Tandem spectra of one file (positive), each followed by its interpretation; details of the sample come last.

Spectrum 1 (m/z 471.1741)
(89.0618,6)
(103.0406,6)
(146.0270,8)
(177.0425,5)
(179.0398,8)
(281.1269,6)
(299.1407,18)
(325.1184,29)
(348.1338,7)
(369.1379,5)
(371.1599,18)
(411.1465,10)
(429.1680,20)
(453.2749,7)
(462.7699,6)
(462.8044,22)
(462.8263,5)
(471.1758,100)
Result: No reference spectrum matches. No confident formula. Mass differences fit C6H10O4 to 325.1184. Observed at 0.3 min.

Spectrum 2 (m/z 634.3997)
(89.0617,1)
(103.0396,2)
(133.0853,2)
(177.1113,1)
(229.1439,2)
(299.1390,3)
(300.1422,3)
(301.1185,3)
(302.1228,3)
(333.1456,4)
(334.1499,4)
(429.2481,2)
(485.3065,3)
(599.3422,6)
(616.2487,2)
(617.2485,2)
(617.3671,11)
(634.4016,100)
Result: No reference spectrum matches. No confident formula. Low-mass fragments fit 103.0396 C4H7O3+. Observed at 0.3 min.

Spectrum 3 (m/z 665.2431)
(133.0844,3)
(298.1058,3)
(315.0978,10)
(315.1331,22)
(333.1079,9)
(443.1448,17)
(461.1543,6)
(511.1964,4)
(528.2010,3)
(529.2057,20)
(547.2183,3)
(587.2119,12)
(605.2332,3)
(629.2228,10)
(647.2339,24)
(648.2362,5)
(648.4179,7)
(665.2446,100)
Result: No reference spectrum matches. No confident formula. Mass differences fit H2O to 647.2339, 2 H2O to 629.2228. Observed at 0.4 min.

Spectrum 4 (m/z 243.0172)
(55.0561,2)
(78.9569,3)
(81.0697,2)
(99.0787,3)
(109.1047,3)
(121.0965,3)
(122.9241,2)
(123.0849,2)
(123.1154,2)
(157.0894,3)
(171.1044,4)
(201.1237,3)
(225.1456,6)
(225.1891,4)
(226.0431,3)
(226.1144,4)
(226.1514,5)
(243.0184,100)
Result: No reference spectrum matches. No confident formula. Observed at 0.5 min.

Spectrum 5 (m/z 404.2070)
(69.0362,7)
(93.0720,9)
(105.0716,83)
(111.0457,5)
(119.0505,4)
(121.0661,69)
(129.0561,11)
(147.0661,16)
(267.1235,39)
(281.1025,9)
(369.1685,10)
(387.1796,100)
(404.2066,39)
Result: Composition C22H30NO6+; not identified further. Another ion of the same compound would help confirm this. Observed at 0.5 min.

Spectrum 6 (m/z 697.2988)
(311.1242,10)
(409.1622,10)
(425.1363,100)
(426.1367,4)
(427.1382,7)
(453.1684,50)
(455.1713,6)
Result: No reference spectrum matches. Tentative formulas, best first: C34H50O13P+ (100% of fragment height). Observed at 0.5 min.

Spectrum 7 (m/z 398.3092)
(59.0528,7)
(89.0627,6)
(101.0978,5)
(119.0859,5) "C9H11+"
(133.0876,4)
(145.1210,6)
(147.1019,4) "C7H15O3+"
(159.1388,14) "C9H19O2+"
(203.1663,7)
(381.2855,89) "C19H41O7+ loss of NH3"
(398.3116,100) "C19H44NO7+ precursor"
Result: C19H44NO7+; most likely C19H40O7 as [M+NH4]+. No structure assigned. (p = 0.76). Observed at 0.6 min.
Candidates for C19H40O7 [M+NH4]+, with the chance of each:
0.11 CCCCOCCOCCOCCOCCOCCOCCOCCC
0.09 CCCCCCOCCOCCOCCOCCOCCOCCOC
0.80 none of these

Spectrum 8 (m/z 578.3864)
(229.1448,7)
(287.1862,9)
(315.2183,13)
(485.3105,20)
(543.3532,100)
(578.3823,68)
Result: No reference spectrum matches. No confident formula. Observed at 0.6 min.

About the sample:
Species: Homo sapiens
Material: postmortem serum
Clinical group: Sudden Infant Death Syndrome
Method: positive mode
Data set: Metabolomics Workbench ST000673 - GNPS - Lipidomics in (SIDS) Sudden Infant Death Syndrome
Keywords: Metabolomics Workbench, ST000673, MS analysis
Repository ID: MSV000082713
